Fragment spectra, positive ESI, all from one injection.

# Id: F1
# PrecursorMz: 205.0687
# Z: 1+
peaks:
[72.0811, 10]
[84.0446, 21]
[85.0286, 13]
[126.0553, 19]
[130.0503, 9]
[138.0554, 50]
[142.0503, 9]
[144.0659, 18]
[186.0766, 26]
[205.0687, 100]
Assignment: Fragments with one fitting formula: 138.0554 C7H8NO2+, 130.0503 C5H8NO3+, 126.0553 C6H8NO2+, 84.0446 C4H6NO+. Possible markers: 84.0446 (glutamate or glutamine fragment). Eluted at 0.3 min.

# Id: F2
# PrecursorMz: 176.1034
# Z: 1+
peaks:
[60.0561, 21]
[70.0655, 85] <C4H8N+>
[72.0811, 33] <C4H10N+>
[112.0759, 27]
[113.0711, 56] <C5H9N2O+ loss of CH5NO2>
[115.0868, 28] <C5H11N2O+ loss of CH3NO2>
[116.0708, 42] <C5H10NO2+ (*CCCC(N)C(=O)O)>
[130.0867, 29]
[159.0766, 100] <C6H11N2O3+ loss of NH3>
[172.9526, 30]
Assignment: [M+H]+ of C6H13N3O3, probably Citrulline, NC(=O)NCCCC(N)C(=O)O. Eluted at 0.3 min.
Possible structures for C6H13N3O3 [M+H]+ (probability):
  Citrulline, NC(=O)NCCCC(N)C(=O)O, p=0.85
  not listed, p=0.15

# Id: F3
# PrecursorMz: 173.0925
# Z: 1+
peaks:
[70.0655, 35] <C4H8N+>
[72.0811, 48] <C4H10N+>
[105.9350, 26]
[114.0552, 45] <C5H8NO2+ loss of C2H5NO>
[116.0708, 100] <C5H10NO2+ loss of C2H3NO>
[128.0709, 52] <C6H10NO2+ loss of CH3NO>
[128.1073, 30]
[128.9511, 79]
[146.9617, 40]
[173.0924, 25] <precursor>
Assignment: Ion C7H13N2O3+, likely [M+H]+ of C7H12N2O3; structure open. Eluted at 0.3 min.
Possible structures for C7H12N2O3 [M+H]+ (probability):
  Glycyl-L-proline, NCC(=O)N1CCCC1C(=O)O, p=0.10
  not listed, p=0.90

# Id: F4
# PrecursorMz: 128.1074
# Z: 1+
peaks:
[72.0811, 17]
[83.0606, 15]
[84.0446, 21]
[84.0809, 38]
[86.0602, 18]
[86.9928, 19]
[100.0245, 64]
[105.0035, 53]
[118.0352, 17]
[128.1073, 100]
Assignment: The ion is C7H14NO+. Eluted at 0.3 min.

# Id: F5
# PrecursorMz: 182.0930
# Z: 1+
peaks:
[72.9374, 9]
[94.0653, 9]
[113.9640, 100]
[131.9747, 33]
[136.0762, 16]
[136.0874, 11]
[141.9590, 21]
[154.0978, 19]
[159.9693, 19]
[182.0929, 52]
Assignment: Best ion formula, uncertain: C8H12N3O2+. The call may need more than this one scan. Much of the strong signal is not assigned to this ion. Eluted at 0.4 min.

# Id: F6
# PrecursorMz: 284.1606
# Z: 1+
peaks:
[70.0655, 100] <C4H8N+>
[84.0810, 35] <C5H10N+>
[86.0966, 21] <C5H12N+>
[110.0715, 22] <C5H8N3+>
[116.0708, 74] <C5H10NO2+>
[141.1027, 72] <C7H13N2O+>
[143.1182, 30] <C7H15N2O+>
[169.0974, 57] <C8H13N2O2+>
[213.1237, 41] <C10H17N2O3+ loss of C3H5NO>
[267.1703, 23]
Assignment: [M+H]+ of C13H21N3O4; probably Ala-Pro-Pro, CC(N)C(=O)N1CCCC1C(=O)N1CCCC1C(=O)O or a near isomer. Eluted at 0.6 min.
Possible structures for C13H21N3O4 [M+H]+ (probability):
  Ala-Pro-Pro, CC(N)C(=O)N1CCCC1C(=O)N1CCCC1C(=O)O, p=0.72
  not listed, p=0.28

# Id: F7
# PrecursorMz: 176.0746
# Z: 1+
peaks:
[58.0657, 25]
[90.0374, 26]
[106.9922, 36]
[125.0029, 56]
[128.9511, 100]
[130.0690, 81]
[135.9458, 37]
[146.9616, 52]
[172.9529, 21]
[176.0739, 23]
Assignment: The ion is C7H14NO2S+. This scan alone may not settle the call. Much of the strong signal is not assigned to this ion. Eluted at 0.7 min.

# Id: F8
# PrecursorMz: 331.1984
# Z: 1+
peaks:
[72.0811, 74] <C4H10N+>
[86.0966, 100] <C5H12N+>
[91.8898, 8]
[129.1027, 8] <C6H13N2O+>
[141.1027, 10] <C7H13N2O+>
[169.0975, 18] <C8H13N2O2+>
[185.1656, 35] <C10H21N2O+>
[186.1244, 49] <C8H16N3O2+>
[213.1603, 14] <C11H21N2O2+>
[214.1192, 14] <C9H16N3O3+>
Assignment: [M+H]+ of C14H26N4O5; a weak lead is Asn-Val-Val, CC(C)C(NC(=O)C(NC(=O)C(N)CC(N)=O)C(C)C)C(=O)O or something close to it. Class: Polypeptides. Eluted at 0.7 min.
Possible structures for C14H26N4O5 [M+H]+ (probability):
  Asn-Val-Val, CC(C)C(NC(=O)C(NC(=O)C(N)CC(N)=O)C(C)C)C(=O)O, p=0.37
  not listed, p=0.63

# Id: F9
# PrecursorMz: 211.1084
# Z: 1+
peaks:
[72.0812, 100] <C4H10N+>
[89.0599, 21] <C4H9O2+>
[122.0240, 21] <C6H4NO2+ loss of C4H11NO>
[122.0966, 68] <C8H12N+ loss of C2H3NO3>
[139.1234, 24] <C8H15N2+ loss of C2O3>
[152.0345, 28] <C7H6NO3+ loss of C3H9N>
[154.0615, 24]
[167.1183, 24] <C9H15N2O+ loss of CO2>
[194.0816, 21] <C10H12NO3+ loss of NH3>
[211.1076, 43] <precursor>
Assignment: Ion C10H15N2O3+, likely [M+H]+ of C10H14N2O3; structure open. This scan alone may not settle the call. Eluted at 1.4 min.

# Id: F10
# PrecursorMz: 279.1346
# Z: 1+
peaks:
[80.9481, 8]
[84.0810, 4]
[86.0966, 7] <C5H12N+>
[120.0810, 4] <C8H10N+>
[123.1185, 4]
[147.0920, 100] <C9H11N2+ (*n1cnc2cc(C)c(C)cc21)>
[148.0954, 14]
[149.0237, 10] <C8H5O3+>
[219.0571, 6]
[279.1345, 8] <precursor>
Assignment: [M+H]+ of C14H18N2O4, probably alpha-ribazole, Cc1cc2ncn(C3OC(CO)C(O)C3O)c2cc1C. Eluted at 2.0 min.
Possible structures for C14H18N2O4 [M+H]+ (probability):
  alpha-ribazole, Cc1cc2ncn(C3OC(CO)C(O)C3O)c2cc1C, p=0.79
  not listed, p=0.21

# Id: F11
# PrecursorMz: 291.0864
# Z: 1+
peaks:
[70.0655, 9]
[72.0811, 7]
[86.0966, 8]
[123.0444, 55] <C7H7O2+>
[139.0395, 100] <C7H7O3+>
[140.0430, 9]
[147.0444, 13] <C9H7O2+>
[165.0550, 12] <C9H9O3+>
[207.0656, 9] <C11H11O4+ loss of C4H4O2>
[291.0870, 8] <precursor>
Assignment: [M+H]+ of C15H14O6, probably epicatechin, Oc1cc(O)c2c(c1)OC(c1ccc(O)c(O)c1)C(O)C2. Eluted at 2.1 min.
Possible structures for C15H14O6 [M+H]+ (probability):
  epicatechin, Oc1cc(O)c2c(c1)OC(c1ccc(O)c(O)c1)C(O)C2, p=0.80
  not listed, p=0.20

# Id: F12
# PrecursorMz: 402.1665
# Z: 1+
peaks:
[70.0655, 100] <C4H8N+>
[71.0689, 5]
[72.0812, 7] <C4H10N+>
[83.0607, 4]
[86.0966, 21] <C5H12N+>
[112.0872, 21] <C5H10N3+>
[120.0813, 3]
[191.0708, 6] <C11H11O3+>
[250.1186, 19] <C12H16N3O3+>
[402.1666, 46] <precursor>
Assignment: Best ion formula, uncertain: C20H24N3O6+. Eluted at 2.5 min.

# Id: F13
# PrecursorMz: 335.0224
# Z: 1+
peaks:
[90.9767, 5]
[91.8883, 5]
[133.0653, 7]
[164.0707, 16]
[182.0821, 8]
[204.9843, 6]
[255.0655, 100] <C15H11O4+ loss of SO3>
[256.0690, 16]
[281.1181, 7]
[335.0219, 10] <precursor>
Assignment: Ion C15H11O7S+, likely [M+H]+ of C15H10O7S; structure open. This scan alone may not settle the call. Eluted at 3.0 min.
Possible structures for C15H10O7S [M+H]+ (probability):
  Daidzein 4'-sulfate, O=c1c(-c2ccc(OS(=O)(=O)O)cc2)coc2cc(O)ccc12, p=0.17
  [3-(4-hydroxyphenyl)-4-oxochromen-7-yl] hydrogen sulfate, O=c1c(-c2ccc(O)cc2)coc2cc(OS(=O)(=O)O)ccc12, p=0.06
  not listed, p=0.77

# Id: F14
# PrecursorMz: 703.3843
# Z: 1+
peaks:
[84.0445, 9] <C4H6NO+>
[98.0603, 4]
[126.0554, 35] <C6H8NO2+>
[138.0555, 100] <C7H8NO2+>
[139.0587, 8]
[144.0659, 18] <C6H10NO3+>
[168.0659, 35] <C8H10NO3+>
[186.0767, 34] <C8H12NO4+>
[204.0872, 94] <C8H14NO5+>
[205.0905, 10]
Assignment: [M+H]+ of C34H58N2O11S; a weak lead is CC(=O)NC1C(OC2CCC3(C)C(C2)CC(O)C2C3CCC3(C)C(C(C)CCC(=O)NCCS(=O)(=O)O)CCC23)OC(CO)C(O)C1O or something close to it. Class: Steroids and steroid derivatives. Eluted at 3.4 min.
Possible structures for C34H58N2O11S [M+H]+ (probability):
  CC(=O)NC1C(OC2CCC3(C)C(C2)CC(O)C2C3CCC3(C)C(C(C)CCC(=O)NCCS(=O)(=O)O)CCC23)OC(CO)C(O)C1O, p=0.36
  CC(=O)NC1C(OC2CCC3(C)C(CCC4C3CC(O)C3(C)C(C(C)CCC(=O)NCCS(=O)(=O)O)CCC43)C2)OC(CO)C(O)C1O, p=0.10
  CC(=O)NC1C(OC2CC3CC(O)CCC3(C)C3CCC4(C)C(C(C)CCC(=O)NCCS(=O)(=O)O)CCC4C23)OC(CO)C(O)C1O (in silico), p=0.05
  not listed, p=0.49

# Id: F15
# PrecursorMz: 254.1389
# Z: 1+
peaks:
[87.0441, 56] <C4H7O2+>
[89.0598, 25] <C4H9O2+>
[133.0864, 23] <C6H13O3+>
[167.0858, 100]
[191.1072, 61] <C12H15O2+ loss of CH5NO2>
[199.0757, 23]
[219.1019, 45] <C13H15O3+ loss of H2O + NH3>
[227.1276, 20] <C12H19O4+ loss of HCN>
[239.1495, 27]
[254.1395, 27] <precursor>
Assignment: The ion is C13H20NO4+. Class: Phenylpropanoic acids. This scan alone may not settle the call. Eluted at 3.5 min.

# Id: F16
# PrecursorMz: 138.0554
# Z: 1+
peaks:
[56.9653, 19]
[69.0338, 22] <C4H5O+ loss of C3H3NO>
[74.0968, 12]
[82.0653, 12] <C5H8N+ loss of C2O2>
[95.0605, 19]
[96.0445, 89] <C5H6NO+ loss of C2H2O>
[98.0965, 19]
[111.9687, 12]
[113.9641, 18]
[138.0554, 100] <precursor>
Assignment: The ion is C7H8NO2+. This scan alone may not settle the call. Eluted at 3.5 min.

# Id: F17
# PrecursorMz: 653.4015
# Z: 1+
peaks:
[84.0445, 11] <C4H6NO+>
[126.0553, 52] <C6H8NO2+>
[138.0554, 90] <C7H8NO2+>
[139.0586, 7]
[144.0658, 17] <C6H10NO3+>
[168.0658, 32] <C8H10NO3+>
[186.0765, 36] <C8H12NO4+>
[204.0870, 100] <C8H14NO5+>
[205.0906, 8]
[222.0973, 4] <C8H16NO6+>
Assignment: [M+H]+ of C34H56N2O10; a weak lead is CC(=O)NC1C(OC2CCC3(C)C(C2)CC(O)C2C3CCC3(C)C(C(C)CCC(=O)NCC(=O)O)CCC23)OC(CO)C(O)C1O or something close to it. Eluted at 3.5 min.
Possible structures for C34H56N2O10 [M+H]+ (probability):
  CC(=O)NC1C(OC2CC3CC(O)CCC3(C)C3CCC4(C)C(C(C)CCC(=O)NCC(=O)O)CCC4C23)OC(CO)C(O)C1O, p=0.30
  CC(=O)NC1C(OC2CCC3(C)C(C2)CC(O)C2C3CCC3(C)C(C(C)CCC(=O)NCC(=O)O)CCC23)OC(CO)C(O)C1O, p=0.20
  not listed, p=0.50

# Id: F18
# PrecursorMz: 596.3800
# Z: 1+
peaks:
[84.0445, 9] <C4H6NO+>
[126.0554, 42] <C6H8NO2+>
[138.0555, 100] <C7H8NO2+>
[139.0588, 8]
[144.0659, 20] <C6H10NO3+>
[168.0659, 31] <C8H10NO3+>
[186.0766, 41] <C8H12NO4+>
[204.0871, 86] <C8H14NO5+>
[205.0903, 7]
[357.2802, 7] <C24H37O2+>
Assignment: [M+H]+ of C32H53NO9; a weak lead is CC(=O)NC1C(OC2CC3C4CCC(C(C)CCC(=O)O)C4(C)CCC3C3(C)CCC(O)CC23)OC(CO)C(O)C1O or something close to it. Class: Steroids and steroid derivatives. Eluted at 3.8 min.
Possible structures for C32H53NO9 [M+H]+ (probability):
  CC(=O)NC1C(OC2CC3C4CCC(C(C)CCC(=O)O)C4(C)CCC3C3(C)CCC(O)CC23)OC(CO)C(O)C1O, p=0.11
  CC(=O)NC1C(OC2CCC3(C)C(C2)CC(O)C2C3CCC3(C)C(C(C)CCC(=O)O)CCC23)OC(CO)C(O)C1O, p=0.08
  CC(=O)NC1C(OC2CC3CC(O)CCC3(C)C3CCC4(C)C(C(C)CCC(=O)O)CCC4C23)OC(CO)C(O)C1O, p=0.05
  CC(=O)NC1C(OC2CCC3(C)C(CCC4C3CC(O)C3(C)C(C(C)CCC(=O)O)CCC43)C2)OC(CO)C(O)C1O, p=0.05
  CC(=O)NC1C(OC2CCC3(C)C(C2)C(O)CC2C4CCC(C(C)CCC(=O)O)C4(C)CCC23)OC(CO)C(O)C1O, p=0.04
  not listed, p=0.67

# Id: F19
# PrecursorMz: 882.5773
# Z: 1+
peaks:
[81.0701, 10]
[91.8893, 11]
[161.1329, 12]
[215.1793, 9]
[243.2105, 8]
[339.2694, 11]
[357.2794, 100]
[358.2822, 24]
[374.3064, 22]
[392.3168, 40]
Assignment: Fragments with one fitting formula: 161.1329 C12H17+, 81.0701 C6H9+. Eluted at 3.9 min.

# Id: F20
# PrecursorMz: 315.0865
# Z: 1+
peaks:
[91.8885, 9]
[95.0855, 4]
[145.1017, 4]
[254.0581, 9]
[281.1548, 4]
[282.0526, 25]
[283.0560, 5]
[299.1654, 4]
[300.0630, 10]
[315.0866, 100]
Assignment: The ion is C17H15O6+. Eluted at 4.2 min.

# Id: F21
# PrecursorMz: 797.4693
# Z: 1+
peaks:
[85.0286, 30] <C4H5O2+>
[95.0856, 38] <C7H11+>
[109.1014, 37] <C8H13+>
[135.1172, 22] <C10H15+>
[141.0187, 100] <C6H5O4+>
[163.1483, 21] <C12H19+>
[189.1643, 20] <C14H21+>
[203.1799, 34] <C15H23+>
[423.3625, 34] <C30H47O+>
[441.3730, 20] <C30H49O2+>
Assignment: [M+H]+ of C42H68O14; a weak lead is Soyasaponin III, CC1(C)CC(O)C2(C)CCC3(C)C(=CCC4C5(C)CCC(OC6OC(C(=O)O)C(O)C(O)C6OC6OC(CO)C(O)C(O)C6O)C(C)(CO)C5CCC43C)C2C1 or something close to it. Eluted at 4.3 min.
Possible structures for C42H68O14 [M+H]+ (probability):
  Soyasaponin III, CC1(C)CC(O)C2(C)CCC3(C)C(=CCC4C5(C)CCC(OC6OC(C(=O)O)C(O)C(O)C6OC6OC(CO)C(O)C(O)C6O)C(C)(CO)C5CCC43C)C2C1, p=0.29
  not listed, p=0.71

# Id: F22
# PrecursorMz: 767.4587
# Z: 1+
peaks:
[95.0856, 39] <C7H11+>
[109.1014, 35] <C8H13+>
[141.0186, 65] <C6H5O4+>
[149.1328, 27] <C11H17+>
[161.1326, 27] <C12H17+>
[175.1485, 27] <C13H19+>
[203.1798, 36] <C15H23+>
[357.2791, 100] <C24H37O2+>
[358.2824, 27]
[423.3625, 31] <C30H47O+>
Assignment: [M+H]+ of C41H66O13; probably Soyasaponin IV, CC1(C)CC(O)C2(C)CCC3(C)C(=CCC4C5(C)CCC(OC6OC(C(=O)O)C(O)C(O)C6OC6OCC(O)C(O)C6O)C(C)(CO)C5CCC43C)C2C1 or a near isomer. Class: Prenol lipids. Eluted at 4.4 min.
Possible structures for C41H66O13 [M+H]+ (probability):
  Soyasaponin IV, CC1(C)CC(O)C2(C)CCC3(C)C(=CCC4C5(C)CCC(OC6OC(C(=O)O)C(O)C(O)C6OC6OCC(O)C(O)C6O)C(C)(CO)C5CCC43C)C2C1, p=0.17
  not listed, p=0.83

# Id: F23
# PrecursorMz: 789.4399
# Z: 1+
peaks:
[119.0106, 8] <C5H4NaO2+>
[137.0216, 11] <C5H6NaO3+>
[163.0009, 15] <C6H4NaO4+>
[181.0114, 19] <C6H6NaO5+>
[239.0528, 57] <C9H12NaO6+>
[313.0529, 38] <C11H14NaO9+>
[331.0639, 100] <C11H16NaO10+>
[332.0680, 10]
[357.2794, 12] <C24H37O2+>
[358.2825, 8]
Assignment: Ion C41H66NaO13+, likely [M+Na]+ of C41H66O13; structure open. Eluted at 4.4 min.

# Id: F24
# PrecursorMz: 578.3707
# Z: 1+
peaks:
[81.0701, 9] <C6H9+>
[126.0553, 46] <C6H8NO2+>
[138.0554, 100] <C7H8NO2+>
[144.0657, 14] <C6H10NO3+>
[168.0659, 28] <C8H10NO3+>
[186.0766, 34] <C8H12NO4+>
[188.0711, 14] <C11H10NO2+>
[204.0871, 95] <C8H14NO5+>
[205.0907, 9]
[357.2790, 10] <C24H37O2+>
Assignment: Best ion formula, uncertain: C32H52NO8+. Eluted at 4.6 min.
Possible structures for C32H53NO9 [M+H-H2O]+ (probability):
  CC(=O)NC1C(OC2CC3C4CCC(C(C)CCC(=O)O)C4(C)CCC3C3(C)CCC(O)CC23)OC(CO)C(O)C1O, p=0.30
  CC(=O)NC1C(OC2CCC3(C)C(C2)CC(O)C2C3CCC3(C)C(C(C)CCC(=O)O)CCC23)OC(CO)C(O)C1O, p=0.04
  not listed, p=0.66

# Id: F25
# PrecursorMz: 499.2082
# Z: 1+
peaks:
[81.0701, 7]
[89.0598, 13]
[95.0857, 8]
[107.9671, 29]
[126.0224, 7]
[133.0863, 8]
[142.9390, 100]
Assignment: Fragments with one fitting formula: 133.0863 C6H13O3+, 95.0857 C7H11+, 89.0598 C4H9O2+, 81.0701 C6H9+. Eluted at 4.6 min.

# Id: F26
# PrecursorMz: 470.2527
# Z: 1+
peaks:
[80.9481, 17]
[85.0286, 15] <C4H5O2+>
[88.0394, 81] <C3H6NO2+>
[95.0855, 14] <C7H11+>
[106.0501, 38] <C3H8NO3+>
[155.0108, 32] <C3H8O5P+>
[285.2424, 100] <C17H33O3+>
[286.2465, 20]
[365.2088, 16] <C17H34O6P+>
[409.1729, 19]
Assignment: A weak lead: LPS 14:0, C20H40NO9P, [M+H]+. Eluted at 4.8 min.

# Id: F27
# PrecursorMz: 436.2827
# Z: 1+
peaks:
[67.0546, 18] <C5H7+>
[81.0701, 21] <C6H9+>
[95.0856, 33] <C7H11+>
[98.9844, 17] <H4O4P+>
[109.1015, 28] <C8H13+>
[264.2693, 100] <C18H34N+>
[265.2723, 20]
[282.2792, 86] <C18H36NO+>
[418.2728, 35] <C21H41NO5P+ loss of H2O>
[436.2828, 61] <precursor>
Assignment: A weak lead: LPE O-16:2, C21H42NO6P, [M+H]+. Eluted at 5.0 min.

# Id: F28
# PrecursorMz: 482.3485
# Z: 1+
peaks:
[81.0701, 7] <C6H9+>
[90.9768, 19]
[147.1171, 8] <C11H15+>
[285.2433, 9] <C17H33O3+>
[337.2532, 9] <C24H33O+>
[355.2637, 100] <C24H35O2+>
[356.2672, 23]
[373.2754, 9] <C24H37O3+>
[437.2661, 29]
[438.2671, 8]
Assignment: Ion C27H48NO6+, likely [M+NH4]+ of C27H44O6; structure open. Class: Steroids and steroid derivatives. This scan alone may not settle the call. Eluted at 5.1 min.
Possible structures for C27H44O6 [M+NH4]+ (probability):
  CCC(=O)OC1CCC2(C)C(C1)CC(O)C1C2CC(O)C2(C)C(C(C)CCC(=O)O)CCC12 (in silico), p=0.14
  CC(CCC(=O)O)C1CCC2C3C(O)CC4CC(OCC5CO5)CCC4(C)C3CC(O)C12C, p=0.04
  not listed, p=0.82

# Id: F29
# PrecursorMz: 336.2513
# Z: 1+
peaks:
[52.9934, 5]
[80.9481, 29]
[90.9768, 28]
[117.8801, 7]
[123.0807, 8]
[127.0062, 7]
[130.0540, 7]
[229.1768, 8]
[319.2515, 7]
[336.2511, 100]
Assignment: The ion is C18H35NNaO3+. This ion alone may not settle the call. Eluted at 5.2 min.

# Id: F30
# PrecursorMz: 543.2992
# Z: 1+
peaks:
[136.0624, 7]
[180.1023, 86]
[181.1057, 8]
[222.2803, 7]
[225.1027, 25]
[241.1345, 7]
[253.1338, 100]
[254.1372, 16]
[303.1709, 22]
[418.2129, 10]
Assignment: Ranked ion formulas (unconfirmed): C20H43N6O11+ 0.13. Fragments with one fitting formula: 136.0624 C5H6N5+. Eluted at 5.7 min.

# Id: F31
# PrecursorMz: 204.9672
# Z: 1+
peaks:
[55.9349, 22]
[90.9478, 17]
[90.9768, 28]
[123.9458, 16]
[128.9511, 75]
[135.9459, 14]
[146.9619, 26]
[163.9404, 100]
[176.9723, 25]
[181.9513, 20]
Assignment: Reads as inorganic or metal-containing ion. Eluted at 9.1 min.

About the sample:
Species: Homo sapiens
Acquired on: Q Exactive
Preparation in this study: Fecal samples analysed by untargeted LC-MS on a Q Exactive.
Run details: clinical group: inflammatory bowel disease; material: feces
Dataset: IBD Stool Samples Metabolomics
Tags: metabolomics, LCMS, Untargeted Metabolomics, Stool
